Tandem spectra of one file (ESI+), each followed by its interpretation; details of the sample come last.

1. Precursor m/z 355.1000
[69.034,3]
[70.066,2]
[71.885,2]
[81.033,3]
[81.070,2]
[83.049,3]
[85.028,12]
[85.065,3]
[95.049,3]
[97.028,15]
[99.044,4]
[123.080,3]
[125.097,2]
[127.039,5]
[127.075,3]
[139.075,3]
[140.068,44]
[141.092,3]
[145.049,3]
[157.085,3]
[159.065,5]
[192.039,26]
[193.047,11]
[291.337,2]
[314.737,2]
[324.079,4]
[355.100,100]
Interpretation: Likely formula C14H20O9 ([M+Na]+, ion C14H20NaO9+). Confidence 0.78. Elutes at 0.6 min.
Peak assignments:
355.100 C14H20NaO9+ precursor
193.047 C8H10NaO4+ loss of C6H10O5
192.039 C8H9NaO4+•
159.065 C7H11O4+ loss of C7H9NaO5
157.085 C8H13O3+ loss of C6H7NaO6
145.049 C6H9O4+
141.092 C8H13O2+
139.075 C8H11O2+
127.075 C7H11O2+
127.039 C6H7O3+
99.044 C5H7O2+
97.028 C5H5O2+
95.049 C6H7O+
85.065 C5H9O+
85.028 C4H5O2+
83.049 C5H7O+
81.070 C6H9+
81.033 C5H5O+
69.034 C4H5O+
Ranked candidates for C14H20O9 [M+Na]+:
Koaburaside, COc1cc(OC2OC(CO)C(O)C(O)C2O)cc(OC)c1O: 0.07
Leonuriside A, COc1cc(O)cc(OC)c1OC1OC(CO)C(O)C(O)C1O: 0.03
other: 0.90

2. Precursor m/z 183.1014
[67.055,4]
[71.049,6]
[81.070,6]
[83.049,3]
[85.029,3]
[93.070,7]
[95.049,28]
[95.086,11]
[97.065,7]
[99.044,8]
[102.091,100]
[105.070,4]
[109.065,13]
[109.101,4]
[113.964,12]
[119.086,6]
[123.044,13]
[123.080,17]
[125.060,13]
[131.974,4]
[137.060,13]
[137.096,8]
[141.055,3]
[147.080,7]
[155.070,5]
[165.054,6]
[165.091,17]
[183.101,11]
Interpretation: Likely formula C10H14O3 ([M+H]+, ion C10H15O3+). Confidence 0.86. Elutes at 0.5 min.
Peak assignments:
183.101 C10H15O3+ precursor
165.091 C10H13O2+ loss of H2O
155.070 C8H11O3+ loss of C2H4
147.080 C10H11O+ loss of 2 H2O
137.096 C9H13O+ loss of CH2O2
137.060 C8H9O2+ loss of C2H6O
125.060 C7H9O2+ loss of C3H6O
123.044 C7H7O2+ loss of C3H8O
119.086 C9H11+ loss of CH2O2 + H2O
109.065 C7H9O+ loss of C3H6O2
99.044 C5H7O2+ loss of C5H8O
97.065 C6H9O+ loss of C4H6O2
95.086 C7H11+ loss of C3H4O3
95.049 C6H7O+ loss of C4H8O2
93.070 C7H9+ loss of C3H6O3
81.070 C6H9+ loss of C4H6O3
71.049 C4H7O+ loss of C6H8O2

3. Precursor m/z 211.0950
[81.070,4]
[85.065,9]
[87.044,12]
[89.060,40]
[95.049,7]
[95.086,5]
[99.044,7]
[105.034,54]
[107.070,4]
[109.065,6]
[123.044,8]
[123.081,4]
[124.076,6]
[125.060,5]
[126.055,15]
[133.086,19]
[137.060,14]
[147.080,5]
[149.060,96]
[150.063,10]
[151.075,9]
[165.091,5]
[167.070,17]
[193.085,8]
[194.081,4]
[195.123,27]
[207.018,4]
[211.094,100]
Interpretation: By mass alone: 125.060 C7H9O2+, 95.086 C7H11+, 89.060 C4H9O2+, 87.044 C4H7O2+, 85.065 C5H9O+. No formula scored well. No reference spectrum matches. Elutes at 0.6 min.

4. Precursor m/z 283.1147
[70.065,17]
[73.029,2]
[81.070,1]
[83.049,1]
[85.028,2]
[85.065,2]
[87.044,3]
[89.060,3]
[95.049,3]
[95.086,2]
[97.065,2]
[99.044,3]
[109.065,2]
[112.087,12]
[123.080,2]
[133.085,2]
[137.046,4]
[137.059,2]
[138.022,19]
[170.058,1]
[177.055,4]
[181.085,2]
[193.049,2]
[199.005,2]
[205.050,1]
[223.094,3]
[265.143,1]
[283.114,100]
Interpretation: Precursor loses C2H4O2 to 223.094. By mass alone: 95.086 C7H11+, 89.060 C4H9O2+, 87.044 C4H7O2+, 85.028 C4H5O2+, 81.070 C6H9+, 73.029 C3H5O2+, 70.065 C4H8N+. No formula scored well. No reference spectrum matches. Elutes at 0.5 min.

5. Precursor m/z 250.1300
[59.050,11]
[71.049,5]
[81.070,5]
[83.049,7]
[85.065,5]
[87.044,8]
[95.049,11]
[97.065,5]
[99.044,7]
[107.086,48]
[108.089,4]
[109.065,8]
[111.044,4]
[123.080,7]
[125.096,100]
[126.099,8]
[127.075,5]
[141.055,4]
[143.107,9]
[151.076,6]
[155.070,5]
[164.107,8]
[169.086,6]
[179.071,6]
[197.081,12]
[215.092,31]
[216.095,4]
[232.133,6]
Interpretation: Ion formula probably C10H20NO6+. Confidence 0.72. Elutes at 0.5 min.
Peak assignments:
215.092 C10H15O5+ loss of H2O + NH3
197.081 C10H13O4+ loss of 2 H2O + NH3
179.071 C10H11O3+ loss of H9NO3
169.086 C9H13O3+ loss of CH7NO3
155.070 C8H11O3+ loss of C2H9NO3
151.076 C9H11O2+ loss of CH9NO4
143.107 C8H15O2+ loss of C2H5NO4
127.075 C7H11O2+ loss of C3H9NO4
109.065 C7H9O+ loss of C3H11NO5
107.086 C8H11+ loss of C2H9NO6
99.044 C5H7O2+ loss of C5H13NO4
97.065 C6H9O+ loss of C4H11NO5
95.049 C6H7O+ loss of C4H13NO5
87.044 C4H7O2+ loss of C6H13NO4
85.065 C5H9O+ loss of C5H11NO5
83.049 C5H7O+ loss of C5H13NO5
81.070 C6H9+ loss of C4H11NO6
71.049 C4H7O+ loss of C6H13NO5
59.050 C3H7O+ loss of C7H13NO5

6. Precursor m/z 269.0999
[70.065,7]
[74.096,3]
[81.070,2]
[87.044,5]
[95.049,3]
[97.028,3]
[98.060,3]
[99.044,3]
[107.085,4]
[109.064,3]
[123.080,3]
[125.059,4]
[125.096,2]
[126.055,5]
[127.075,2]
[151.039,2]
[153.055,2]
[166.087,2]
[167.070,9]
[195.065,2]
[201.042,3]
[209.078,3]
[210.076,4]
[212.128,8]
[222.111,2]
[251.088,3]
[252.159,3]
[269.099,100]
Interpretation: Precursor loses C2H4O2 to 209.078. By mass alone: 107.085 C8H11+, 87.044 C4H7O2+, 81.070 C6H9+, 74.096 C4H12N+, 70.065 C4H8N+. No formula scored well. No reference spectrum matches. Elutes at 0.5 min.

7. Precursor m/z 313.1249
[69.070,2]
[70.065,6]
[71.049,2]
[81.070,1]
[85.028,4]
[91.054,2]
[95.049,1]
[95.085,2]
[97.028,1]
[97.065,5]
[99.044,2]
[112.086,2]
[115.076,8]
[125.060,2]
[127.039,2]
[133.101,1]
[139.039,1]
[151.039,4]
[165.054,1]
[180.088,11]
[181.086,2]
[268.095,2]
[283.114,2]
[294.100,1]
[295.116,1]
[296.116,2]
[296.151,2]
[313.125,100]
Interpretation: Precursor loses H2O to 295.116, CH2O to 283.114. By mass alone: 127.039 C6H7O3+, 115.076 C6H11O2+, 112.086 C5H10N3+, 95.085 C7H11+, 95.049 C6H7O+, 91.054 C7H7+, 85.028 C4H5O2+, 81.070 C6H9+, 71.049 C4H7O+, 70.065 C4H8N+, 69.070 C5H9+. Tentative formulas, best first: C11H17N6O5+, score 0.31. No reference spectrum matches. Elutes at 0.5 min.

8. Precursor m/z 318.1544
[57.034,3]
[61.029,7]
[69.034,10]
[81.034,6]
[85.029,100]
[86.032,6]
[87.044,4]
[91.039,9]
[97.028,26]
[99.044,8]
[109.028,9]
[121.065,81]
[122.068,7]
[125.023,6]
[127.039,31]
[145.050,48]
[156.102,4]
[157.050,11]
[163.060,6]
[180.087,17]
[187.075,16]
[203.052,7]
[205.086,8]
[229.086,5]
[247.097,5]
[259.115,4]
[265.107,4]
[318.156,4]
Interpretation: Tentatively Salidroside, OCC1OC(OCCc2ccc(O)cc2)C(O)C(O)C1O or a related isomer (C14H20O7, [M+NH4]+). Class: Organooxygen compounds. Confidence 0.68. Elutes at 0.6 min.
Peak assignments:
318.156 C14H24NO7+ precursor
265.107 C14H17O5+ loss of 2 H2O + NH3
247.097 C14H15O4+ loss of H9NO3
229.086 C14H13O3+ loss of H11NO4
205.086 C12H13O3+ loss of C2H11NO4
187.075 C12H11O2+ loss of C2H13NO5
180.087 C6H14NO5+ loss of C8H10O2
163.060 C6H11O5+ loss of C8H13NO2
157.050 C7H9O4+ loss of C7H15NO3
145.050 C6H9O4+ loss of C8H15NO3
127.039 C6H7O3+ loss of C8H17NO4
125.023 C6H5O3+ loss of C8H19NO4
121.065 C8H9O+ loss of C6H15NO6
109.028 C6H5O2+
99.044 C5H7O2+
97.028 C5H5O2+
91.039 C3H7O3+
87.044 C4H7O2+
85.029 C4H5O2+
81.034 C5H5O+
69.034 C4H5O+
61.029 C2H5O2+
Ranked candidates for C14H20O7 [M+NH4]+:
Salidroside, OCC1OC(OCCc2ccc(O)cc2)C(O)C(O)C1O: 0.68
OCCc1ccc(OC2OC(CO)C(O)C(O)C2O)cc1: 0.09
other: 0.23

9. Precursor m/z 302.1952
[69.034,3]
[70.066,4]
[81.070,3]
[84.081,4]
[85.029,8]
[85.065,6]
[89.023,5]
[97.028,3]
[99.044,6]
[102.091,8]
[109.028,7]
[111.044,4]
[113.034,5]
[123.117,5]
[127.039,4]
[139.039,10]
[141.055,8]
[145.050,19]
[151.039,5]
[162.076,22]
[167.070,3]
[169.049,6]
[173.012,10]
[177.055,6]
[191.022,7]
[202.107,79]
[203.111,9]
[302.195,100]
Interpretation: [M+H]+ of C15H27NO5; best candidate, uncertain: CC1(C)CC(OC(=O)CCC(=O)O)CC(C)(C)N1CCO. This scan alone may not settle the call. Confidence 0.55. Elutes at 0.5 min.
Peak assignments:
302.195 C15H28NO5+ precursor
202.107 C9H16NO4+ loss of C6H12O
162.076 C6H12NO4+ loss of C9H16O
151.039 C8H7O3+ loss of C7H21NO2
145.050 C6H9O4+ loss of C9H19NO
141.055 C7H9O3+ loss of C8H19NO2
139.039 C7H7O3+ loss of C8H21NO2
127.039 C6H7O3+ loss of C9H21NO2
123.117 C9H15+ loss of C6H13NO5
111.044 C6H7O2+ loss of C9H21NO3
109.028 C6H5O2+ loss of C9H23NO3
102.091 C5H12NO+
99.044 C5H7O2+
89.023 C3H5O3+
85.065 C5H9O+
85.029 C4H5O2+
84.081 C5H10N+
81.070 C6H9+
70.066 C4H8N+
Ranked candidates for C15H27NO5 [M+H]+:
CC1(C)CC(OC(=O)CCC(=O)O)CC(C)(C)N1CCO: 0.55
other: 0.45

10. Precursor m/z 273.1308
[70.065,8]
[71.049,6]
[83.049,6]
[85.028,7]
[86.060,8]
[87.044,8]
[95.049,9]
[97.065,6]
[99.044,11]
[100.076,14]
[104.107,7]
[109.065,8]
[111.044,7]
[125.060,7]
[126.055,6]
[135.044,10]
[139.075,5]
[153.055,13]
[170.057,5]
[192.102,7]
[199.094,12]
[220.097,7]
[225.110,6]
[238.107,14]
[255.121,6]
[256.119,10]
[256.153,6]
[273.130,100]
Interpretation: Precursor loses H2O to 255.121. By mass alone: 104.107 C5H14NO+, 100.076 C5H10NO+, 95.049 C6H7O+, 87.044 C4H7O2+, 86.060 C4H8NO+, 83.049 C5H7O+, 71.049 C4H7O+, 70.065 C4H8N+. No formula scored well. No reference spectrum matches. Elutes at 0.5 min.

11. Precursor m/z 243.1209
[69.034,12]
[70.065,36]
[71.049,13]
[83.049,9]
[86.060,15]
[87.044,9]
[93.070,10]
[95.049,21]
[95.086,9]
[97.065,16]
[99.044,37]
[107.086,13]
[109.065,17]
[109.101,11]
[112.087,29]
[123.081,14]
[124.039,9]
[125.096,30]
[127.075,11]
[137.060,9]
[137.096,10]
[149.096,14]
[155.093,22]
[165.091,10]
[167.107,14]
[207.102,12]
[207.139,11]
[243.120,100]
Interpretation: By mass alone: 109.101 C8H13+, 109.065 C7H9O+, 107.086 C8H11+, 97.065 C6H9O+, 95.086 C7H11+, 93.070 C7H9+, 87.044 C4H7O2+, 86.060 C4H8NO+, 83.049 C5H7O+, 71.049 C4H7O+, 70.065 C4H8N+. No formula scored well. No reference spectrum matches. Elutes at 0.6 min.

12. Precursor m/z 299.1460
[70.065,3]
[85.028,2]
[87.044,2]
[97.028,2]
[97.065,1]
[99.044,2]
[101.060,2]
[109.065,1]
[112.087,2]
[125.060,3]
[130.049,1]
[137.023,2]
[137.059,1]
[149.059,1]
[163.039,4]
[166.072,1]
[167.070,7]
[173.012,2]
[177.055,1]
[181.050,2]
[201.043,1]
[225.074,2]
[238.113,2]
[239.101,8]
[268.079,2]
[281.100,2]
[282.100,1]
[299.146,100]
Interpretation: By mass alone: 112.087 C5H10N3+, 109.065 C7H9O+, 101.060 C5H9O2+, 87.044 C4H7O2+, 85.028 C4H5O2+, 70.065 C4H8N+. No formula scored well. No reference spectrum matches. Elutes at 0.5 min.

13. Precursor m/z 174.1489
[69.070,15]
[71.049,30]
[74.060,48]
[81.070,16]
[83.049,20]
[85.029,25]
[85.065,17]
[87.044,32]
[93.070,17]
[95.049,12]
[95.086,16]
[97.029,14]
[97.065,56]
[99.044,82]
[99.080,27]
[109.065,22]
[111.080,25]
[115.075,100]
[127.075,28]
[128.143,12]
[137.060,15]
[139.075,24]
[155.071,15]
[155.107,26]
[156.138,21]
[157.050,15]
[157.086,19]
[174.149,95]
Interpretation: [M+H]+ of C9H19NO2; best candidate, uncertain: CC1(C)CC(O)CC(C)(C)N1O. Confidence 0.54. Elutes at 0.6 min.
Peak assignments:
174.149 C9H20NO2+ precursor
156.138 C9H18NO+ loss of H2O
128.143 C8H18N+ loss of CH2O2
115.075 C6H11O2+ loss of C3H9N
111.080 C7H11O+ loss of C2H9NO
99.080 C6H11O+ loss of C3H9NO
97.065 C6H9O+ loss of C3H11NO
95.086 C7H11+ loss of C2H9NO2
95.049 C6H7O+ loss of C3H13NO
93.070 C7H9+ loss of C2H11NO2
87.044 C4H7O2+ loss of C5H13N
85.065 C5H9O+ loss of C4H11NO
85.029 C4H5O2+ loss of C5H15N
83.049 C5H7O+ loss of C4H13NO
81.070 C6H9+ loss of C3H11NO2
74.060 C3H8NO+ loss of C6H12O
71.049 C4H7O+ loss of C5H13NO
69.070 C5H9+ loss of C4H11NO2
Ranked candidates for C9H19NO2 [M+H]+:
CC1(C)CC(O)CC(C)(C)N1O: 0.54
3,3,7,7-tetramethyloxazepan-5-ol, CC1(C)CC(O)CC(C)(C)ON1: 0.03
other: 0.43

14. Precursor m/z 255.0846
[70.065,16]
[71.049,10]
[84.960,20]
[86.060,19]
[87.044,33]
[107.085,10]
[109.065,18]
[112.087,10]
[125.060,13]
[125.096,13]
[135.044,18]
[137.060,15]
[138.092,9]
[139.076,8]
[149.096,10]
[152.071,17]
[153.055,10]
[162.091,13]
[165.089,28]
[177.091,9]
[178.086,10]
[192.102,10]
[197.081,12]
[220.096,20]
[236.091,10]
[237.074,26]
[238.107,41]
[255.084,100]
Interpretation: Precursor loses H2O to 237.074. By mass alone: 153.055 C8H9O3+, 112.087 C5H10N3+, 109.065 C7H9O+, 107.085 C8H11+, 87.044 C4H7O2+, 86.060 C4H8NO+, 71.049 C4H7O+, 70.065 C4H8N+. No formula scored well. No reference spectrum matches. Elutes at 0.6 min.

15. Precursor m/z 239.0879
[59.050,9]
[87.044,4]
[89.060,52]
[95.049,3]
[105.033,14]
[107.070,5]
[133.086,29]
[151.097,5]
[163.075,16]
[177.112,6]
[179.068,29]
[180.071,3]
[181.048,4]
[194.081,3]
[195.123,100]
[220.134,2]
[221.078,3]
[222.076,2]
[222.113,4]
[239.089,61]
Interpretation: Ion formula probably C10H16NaO5+. This scan alone may not settle the call. Confidence 0.72. Elutes at 0.5 min.
Peak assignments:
239.089 C10H16NaO5+ precursor
179.068 C8H12NaO3+ loss of C2H4O2
163.075 C10H11O2+ loss of H5NaO3
151.097 C6H15O4+ loss of C4HNaO
107.070 C4H11O3+ loss of C6H5NaO2
105.033 C7H5O+ loss of C3H11NaO4
89.060 C4H9O2+ loss of C6H7NaO3
87.044 C4H7O2+ loss of C6H9NaO3
59.050 C3H7O+ loss of C7H9NaO4

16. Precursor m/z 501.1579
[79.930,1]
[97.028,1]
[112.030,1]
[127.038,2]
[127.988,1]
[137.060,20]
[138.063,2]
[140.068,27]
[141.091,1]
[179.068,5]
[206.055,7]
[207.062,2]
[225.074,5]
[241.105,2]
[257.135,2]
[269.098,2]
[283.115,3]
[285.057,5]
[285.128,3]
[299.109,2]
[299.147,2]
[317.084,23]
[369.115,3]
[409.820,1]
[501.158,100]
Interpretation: Ion formula C20H30NaO13+; adduct and structure open. Confidence 0.97. Elutes at 0.6 min.
Peak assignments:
501.158 C20H30NaO13+ precursor
369.115 C15H22NaO9+ loss of C5H8O4
317.084 C11H18NaO9+ loss of C9H12O4
299.109 C12H20NaO7+
285.057 C10H14NaO8+
283.115 C12H20NaO6+
257.135 C11H22NaO5+
241.105 C10H18NaO5+
225.074 C9H14NaO5+
207.062 C9H12NaO4+
206.055 C9H11NaO4+•
179.068 C8H12NaO3+
141.091 C8H13O2+
137.060 C8H9O2+
97.028 C5H5O2+

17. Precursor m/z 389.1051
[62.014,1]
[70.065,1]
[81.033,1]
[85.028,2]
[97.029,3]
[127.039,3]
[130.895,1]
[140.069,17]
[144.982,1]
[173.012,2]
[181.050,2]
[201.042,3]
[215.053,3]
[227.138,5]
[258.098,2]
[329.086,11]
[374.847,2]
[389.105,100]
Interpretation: Ion formula probably C14H22NaO11+. Another ion of the same compound would help confirm this. Elutes at 0.5 min.

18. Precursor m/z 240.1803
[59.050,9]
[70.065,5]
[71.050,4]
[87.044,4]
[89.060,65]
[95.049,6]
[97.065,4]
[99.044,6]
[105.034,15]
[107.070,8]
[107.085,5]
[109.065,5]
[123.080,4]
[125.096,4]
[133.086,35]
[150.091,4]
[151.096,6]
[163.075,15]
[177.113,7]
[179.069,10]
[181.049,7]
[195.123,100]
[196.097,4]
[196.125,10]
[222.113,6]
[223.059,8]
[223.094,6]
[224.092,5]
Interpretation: [M+NH4]+ of C10H22O5; best candidate, uncertain: 3,6,9,12-Tetraoxatetradecan-1-ol, CCOCCOCCOCCOCCO. Class: Organooxygen compounds. Confidence 0.69. Elutes at 0.5 min.
Peak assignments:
195.123 C8H19O5+ loss of C2H7N
177.113 C8H17O4+ loss of C2H9NO
151.096 C6H15O4+ loss of C4H11NO
109.065 C7H9O+ loss of C3H17NO4
107.085 C8H11+ loss of C2H15NO5
107.070 C4H11O3+ loss of C6H15NO2
99.044 C5H7O2+ loss of C5H19NO3
97.065 C6H9O+ loss of C4H17NO4
95.049 C6H7O+ loss of C4H19NO4
89.060 C4H9O2+ loss of C6H17NO3
87.044 C4H7O2+ loss of C6H19NO3
71.050 C4H7O+ loss of C6H19NO4
59.050 C3H7O+ loss of C7H19NO4
Ranked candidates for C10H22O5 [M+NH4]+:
3,6,9,12-Tetraoxatetradecan-1-ol, CCOCCOCCOCCOCCO: 0.69
other: 0.31

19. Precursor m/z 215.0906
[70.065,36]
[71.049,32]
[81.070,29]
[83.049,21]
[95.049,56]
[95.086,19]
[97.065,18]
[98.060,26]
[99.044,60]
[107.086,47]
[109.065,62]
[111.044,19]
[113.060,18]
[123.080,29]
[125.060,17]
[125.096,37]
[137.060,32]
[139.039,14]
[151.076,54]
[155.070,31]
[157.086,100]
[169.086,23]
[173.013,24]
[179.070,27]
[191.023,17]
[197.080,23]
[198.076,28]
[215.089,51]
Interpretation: Precursor loses H2O to 197.080, 2 H2O to 179.070, C2H4O2 to 155.070, CH2O2 + H2O to 151.076. By mass alone: 139.039 C7H7O3+, 125.060 C7H9O2+, 107.086 C8H11+, 95.086 C7H11+, 83.049 C5H7O+, 81.070 C6H9+, 71.049 C4H7O+, 70.065 C4H8N+. No formula scored well. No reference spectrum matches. Elutes at 0.5 min.

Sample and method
Organism or sample type: Homo sapiens
Mass spectrometer: Q Exactive
Material: oral cavity swab
Method: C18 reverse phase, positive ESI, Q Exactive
Extract: ethanol-water (9:1)
Time: day 8
Repository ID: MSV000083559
